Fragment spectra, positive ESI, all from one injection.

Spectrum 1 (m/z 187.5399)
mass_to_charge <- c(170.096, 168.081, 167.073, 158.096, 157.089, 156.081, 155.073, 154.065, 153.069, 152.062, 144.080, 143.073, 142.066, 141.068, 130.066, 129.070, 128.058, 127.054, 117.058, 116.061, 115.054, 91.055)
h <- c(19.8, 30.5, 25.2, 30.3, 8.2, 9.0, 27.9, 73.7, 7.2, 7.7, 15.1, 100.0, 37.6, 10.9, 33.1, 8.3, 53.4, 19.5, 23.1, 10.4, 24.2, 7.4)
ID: No annotation. Retention time: 8.4 min.

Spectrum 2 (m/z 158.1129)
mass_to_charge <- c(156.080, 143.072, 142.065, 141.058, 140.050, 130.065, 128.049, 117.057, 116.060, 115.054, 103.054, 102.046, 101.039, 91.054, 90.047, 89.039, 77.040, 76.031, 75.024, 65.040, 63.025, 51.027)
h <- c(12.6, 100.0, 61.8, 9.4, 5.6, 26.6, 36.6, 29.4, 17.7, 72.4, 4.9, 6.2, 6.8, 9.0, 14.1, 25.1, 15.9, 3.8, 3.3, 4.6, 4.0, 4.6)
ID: No annotation. Retention time: 8.4 min.

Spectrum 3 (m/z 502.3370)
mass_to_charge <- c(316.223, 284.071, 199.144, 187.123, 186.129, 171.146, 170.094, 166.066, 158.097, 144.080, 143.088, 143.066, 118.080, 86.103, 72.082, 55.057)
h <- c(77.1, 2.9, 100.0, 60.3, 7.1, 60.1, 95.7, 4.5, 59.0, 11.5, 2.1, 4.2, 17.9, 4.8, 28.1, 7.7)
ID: Fragments with one fitting formula: 158.097 C11H12N+, 72.082 C4H10N+. Retention time: 8.3 min.

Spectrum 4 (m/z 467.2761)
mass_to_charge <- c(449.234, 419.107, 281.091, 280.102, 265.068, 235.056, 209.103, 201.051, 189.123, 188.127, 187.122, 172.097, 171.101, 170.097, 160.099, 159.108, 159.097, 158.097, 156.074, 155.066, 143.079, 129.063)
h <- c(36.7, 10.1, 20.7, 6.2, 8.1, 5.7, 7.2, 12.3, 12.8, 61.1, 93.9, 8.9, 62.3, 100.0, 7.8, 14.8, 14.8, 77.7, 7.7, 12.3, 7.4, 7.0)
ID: Fragments with one fitting formula: 170.097 C12H12N+, 158.097 C11H12N+. Retention time: 8.4 min.

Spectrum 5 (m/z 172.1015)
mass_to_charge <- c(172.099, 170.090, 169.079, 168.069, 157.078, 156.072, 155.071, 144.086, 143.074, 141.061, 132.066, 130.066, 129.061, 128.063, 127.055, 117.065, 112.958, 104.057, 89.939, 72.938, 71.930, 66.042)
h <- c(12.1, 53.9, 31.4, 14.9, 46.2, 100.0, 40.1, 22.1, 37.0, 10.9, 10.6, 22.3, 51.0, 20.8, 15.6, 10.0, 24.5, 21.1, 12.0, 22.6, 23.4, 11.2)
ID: Losses from the precursor: CH5N to 141.061. Fragments with one fitting formula: 127.055 C10H7+. Retention time: 8.4 min.

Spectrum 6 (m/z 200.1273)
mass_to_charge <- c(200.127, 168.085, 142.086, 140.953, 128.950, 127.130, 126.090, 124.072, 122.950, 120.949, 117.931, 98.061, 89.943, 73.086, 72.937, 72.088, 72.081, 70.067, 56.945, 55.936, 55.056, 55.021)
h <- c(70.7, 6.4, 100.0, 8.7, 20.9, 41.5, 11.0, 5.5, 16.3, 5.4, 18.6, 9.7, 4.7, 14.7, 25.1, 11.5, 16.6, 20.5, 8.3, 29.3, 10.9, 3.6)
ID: Ion formula C10H18NO3+; adduct and structure open. Retention time: 8.5 min.

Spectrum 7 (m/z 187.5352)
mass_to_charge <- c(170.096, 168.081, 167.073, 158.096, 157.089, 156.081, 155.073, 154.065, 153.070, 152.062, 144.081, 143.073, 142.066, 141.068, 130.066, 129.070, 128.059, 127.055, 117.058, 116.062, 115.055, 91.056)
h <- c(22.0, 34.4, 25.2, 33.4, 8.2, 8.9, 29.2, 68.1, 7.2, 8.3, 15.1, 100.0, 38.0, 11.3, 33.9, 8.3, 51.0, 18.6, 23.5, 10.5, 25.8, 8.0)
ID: No annotation. Retention time: 8.5 min.

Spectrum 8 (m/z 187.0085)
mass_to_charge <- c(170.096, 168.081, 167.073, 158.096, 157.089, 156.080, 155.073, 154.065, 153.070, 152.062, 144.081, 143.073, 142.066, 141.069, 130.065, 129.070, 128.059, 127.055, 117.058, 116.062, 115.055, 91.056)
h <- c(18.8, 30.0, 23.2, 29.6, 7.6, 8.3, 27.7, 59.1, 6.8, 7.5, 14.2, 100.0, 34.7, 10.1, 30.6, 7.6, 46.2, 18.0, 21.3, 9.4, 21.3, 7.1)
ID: Fragments with one fitting formula: 91.056 C7H7+. Retention time: 8.4 min.

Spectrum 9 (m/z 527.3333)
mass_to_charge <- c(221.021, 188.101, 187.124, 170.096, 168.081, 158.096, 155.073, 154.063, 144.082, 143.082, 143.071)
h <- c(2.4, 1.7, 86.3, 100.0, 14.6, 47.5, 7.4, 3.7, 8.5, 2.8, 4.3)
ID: Fragments with one fitting formula: 170.096 C12H12N+, 158.096 C11H12N+. Retention time: 8.3 min.

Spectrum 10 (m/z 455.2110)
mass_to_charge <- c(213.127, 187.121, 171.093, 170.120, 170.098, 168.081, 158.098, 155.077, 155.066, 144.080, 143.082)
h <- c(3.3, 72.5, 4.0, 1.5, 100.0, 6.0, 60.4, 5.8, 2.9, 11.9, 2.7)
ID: Fragments with one fitting formula: 170.098 C12H12N+, 158.098 C11H12N+. Retention time: 8.4 min.

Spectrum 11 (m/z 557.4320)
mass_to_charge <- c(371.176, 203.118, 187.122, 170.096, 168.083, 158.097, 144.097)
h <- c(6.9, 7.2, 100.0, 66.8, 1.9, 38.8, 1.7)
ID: Fragments with one fitting formula: 170.096 C12H12N+, 158.097 C11H12N+. Candidate ion formulas, none certain: C34H57N2O4+, score 0.16. Retention time: 8.4 min.

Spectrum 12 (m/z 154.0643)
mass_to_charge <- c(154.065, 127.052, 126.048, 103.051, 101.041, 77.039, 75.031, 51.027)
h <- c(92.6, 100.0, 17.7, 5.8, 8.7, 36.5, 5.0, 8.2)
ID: Ion formula C11H8N+; adduct and structure open. Possibly formed in the source. Retention time: 8.4 min.

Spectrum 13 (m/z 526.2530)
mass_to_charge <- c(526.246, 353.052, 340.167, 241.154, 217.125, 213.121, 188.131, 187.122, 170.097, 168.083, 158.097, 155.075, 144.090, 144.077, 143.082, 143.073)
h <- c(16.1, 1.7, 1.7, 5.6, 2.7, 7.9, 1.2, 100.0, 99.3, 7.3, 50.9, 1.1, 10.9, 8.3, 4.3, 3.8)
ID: Fragments with one fitting formula: 170.097 C12H12N+, 158.097 C11H12N+. Retention time: 8.4 min.

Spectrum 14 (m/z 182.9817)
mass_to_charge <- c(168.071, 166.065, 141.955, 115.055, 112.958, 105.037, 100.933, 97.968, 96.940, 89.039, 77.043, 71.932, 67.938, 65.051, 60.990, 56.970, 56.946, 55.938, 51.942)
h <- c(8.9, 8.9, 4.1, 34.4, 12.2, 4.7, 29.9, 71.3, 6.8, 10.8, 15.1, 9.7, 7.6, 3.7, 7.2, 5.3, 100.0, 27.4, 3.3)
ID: Likely inorganic or metal-containing ion. Confidence 0.80. Retention time: 8.5 min.

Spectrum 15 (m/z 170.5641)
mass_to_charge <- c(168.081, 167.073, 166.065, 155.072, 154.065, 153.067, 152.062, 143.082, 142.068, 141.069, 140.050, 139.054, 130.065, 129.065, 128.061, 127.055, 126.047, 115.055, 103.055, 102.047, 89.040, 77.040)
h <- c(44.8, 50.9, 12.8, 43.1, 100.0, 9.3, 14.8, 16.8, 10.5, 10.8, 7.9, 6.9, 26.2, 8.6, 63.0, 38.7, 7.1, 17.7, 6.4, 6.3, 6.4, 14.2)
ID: Unknown. Retention time: 8.3 min.

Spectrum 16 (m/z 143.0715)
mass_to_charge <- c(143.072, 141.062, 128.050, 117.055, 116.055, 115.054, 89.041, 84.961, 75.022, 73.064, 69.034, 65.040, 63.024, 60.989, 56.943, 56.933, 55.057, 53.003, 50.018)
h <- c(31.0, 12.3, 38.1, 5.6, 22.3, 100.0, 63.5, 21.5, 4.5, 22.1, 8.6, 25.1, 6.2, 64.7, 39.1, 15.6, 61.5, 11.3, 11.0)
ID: Losses from the precursor: 3 H2O to 89.041. Fragments with one fitting formula: 117.055 C5H9O3+, 69.034 C4H5O+. Retention time: 8.3 min.

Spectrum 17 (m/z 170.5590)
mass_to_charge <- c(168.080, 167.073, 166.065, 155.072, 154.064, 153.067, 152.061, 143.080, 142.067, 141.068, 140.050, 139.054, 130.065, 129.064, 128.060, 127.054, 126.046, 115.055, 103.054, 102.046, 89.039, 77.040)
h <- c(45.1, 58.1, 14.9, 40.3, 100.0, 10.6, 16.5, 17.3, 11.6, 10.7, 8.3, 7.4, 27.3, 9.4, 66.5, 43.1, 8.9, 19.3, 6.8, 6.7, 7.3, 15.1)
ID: Not annotated. Retention time: 8.4 min.

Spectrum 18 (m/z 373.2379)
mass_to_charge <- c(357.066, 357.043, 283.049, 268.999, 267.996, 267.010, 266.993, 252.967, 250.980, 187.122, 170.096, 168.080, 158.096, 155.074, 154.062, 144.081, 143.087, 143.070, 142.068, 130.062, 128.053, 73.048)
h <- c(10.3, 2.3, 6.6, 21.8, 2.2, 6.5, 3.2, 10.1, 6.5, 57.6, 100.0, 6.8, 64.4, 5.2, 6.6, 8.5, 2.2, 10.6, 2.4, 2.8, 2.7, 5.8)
ion <- c(NA, NA, NA, NA, NA, NA, NA, NA, NA, "C12H15N2+", "C12H12N+", NA, NA, NA, NA, "C10H10N+", NA, NA, NA, NA, NA, NA)
ID: Best ion formula, uncertain: C24H29N4+. Confidence 0.85. Retention time: 8.4 min.

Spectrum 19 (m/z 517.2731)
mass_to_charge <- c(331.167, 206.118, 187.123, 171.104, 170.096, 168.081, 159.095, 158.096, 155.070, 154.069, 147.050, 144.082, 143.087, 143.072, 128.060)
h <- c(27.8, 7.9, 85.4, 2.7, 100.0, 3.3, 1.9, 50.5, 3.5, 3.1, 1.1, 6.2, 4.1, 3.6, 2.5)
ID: Fragments with one fitting formula: 158.096 C11H12N+, 144.082 C10H10N+. Candidate ion formulas, none certain: C28H41N2O5S+, score 0.16. Retention time: 8.4 min.

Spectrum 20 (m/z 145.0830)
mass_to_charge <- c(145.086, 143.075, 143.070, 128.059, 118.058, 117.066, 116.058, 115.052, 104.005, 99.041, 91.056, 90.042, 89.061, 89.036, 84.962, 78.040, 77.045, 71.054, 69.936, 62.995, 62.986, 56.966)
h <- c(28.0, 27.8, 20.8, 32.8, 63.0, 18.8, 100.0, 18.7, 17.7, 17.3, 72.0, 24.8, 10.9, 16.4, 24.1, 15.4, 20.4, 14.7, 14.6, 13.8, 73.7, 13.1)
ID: Losses from the precursor: C2H6O to 99.041. Retention time: 8.5 min.

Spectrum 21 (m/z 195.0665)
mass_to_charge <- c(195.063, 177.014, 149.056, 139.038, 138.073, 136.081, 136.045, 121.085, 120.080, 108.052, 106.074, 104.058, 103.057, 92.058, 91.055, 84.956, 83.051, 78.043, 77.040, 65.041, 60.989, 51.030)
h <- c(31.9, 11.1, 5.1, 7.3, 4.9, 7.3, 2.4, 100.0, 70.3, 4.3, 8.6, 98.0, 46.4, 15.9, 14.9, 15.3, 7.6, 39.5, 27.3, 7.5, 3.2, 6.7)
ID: Fragments with one fitting formula: 91.055 C7H7+, 77.040 C6H5+. Retention time: 8.5 min.

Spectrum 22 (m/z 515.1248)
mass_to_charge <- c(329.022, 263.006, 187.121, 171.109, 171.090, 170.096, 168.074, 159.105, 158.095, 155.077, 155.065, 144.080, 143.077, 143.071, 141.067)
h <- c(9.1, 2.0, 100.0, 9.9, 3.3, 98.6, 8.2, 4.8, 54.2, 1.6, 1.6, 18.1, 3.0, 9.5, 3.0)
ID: Fragments with one fitting formula: 170.096 C12H12N+, 143.071 C7H11O3+. Retention time: 8.4 min.

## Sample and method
Source given for the study: vinegar
Acquired on: Agilent 5977B,  TripleTOF5600
Material: commercial vinegar
Project: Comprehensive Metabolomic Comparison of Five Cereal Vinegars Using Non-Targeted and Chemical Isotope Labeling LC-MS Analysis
